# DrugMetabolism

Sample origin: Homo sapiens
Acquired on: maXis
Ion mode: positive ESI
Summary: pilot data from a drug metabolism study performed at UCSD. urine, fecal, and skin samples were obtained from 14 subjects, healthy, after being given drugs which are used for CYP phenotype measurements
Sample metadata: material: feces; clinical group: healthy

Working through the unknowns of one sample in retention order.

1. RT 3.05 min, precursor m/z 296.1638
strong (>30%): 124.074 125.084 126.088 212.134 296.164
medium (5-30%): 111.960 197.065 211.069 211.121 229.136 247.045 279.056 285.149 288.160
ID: Ion formula probably C19H22NO2+. Much of the strong signal is not assigned to this ion.

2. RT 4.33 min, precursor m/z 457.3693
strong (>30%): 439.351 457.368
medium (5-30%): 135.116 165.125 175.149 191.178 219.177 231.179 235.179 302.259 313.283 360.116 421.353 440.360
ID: Ion formula probably C30H49O3+.

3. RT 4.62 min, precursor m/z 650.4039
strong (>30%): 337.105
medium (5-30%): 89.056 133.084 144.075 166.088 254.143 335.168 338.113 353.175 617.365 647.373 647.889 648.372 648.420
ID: By mass alone: 144.075 C5H10N3O2+.

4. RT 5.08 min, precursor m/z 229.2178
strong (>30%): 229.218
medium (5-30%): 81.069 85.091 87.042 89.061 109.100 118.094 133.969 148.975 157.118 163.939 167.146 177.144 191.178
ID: Ion formula probably C14H29O2+. This scan alone may not settle the call.
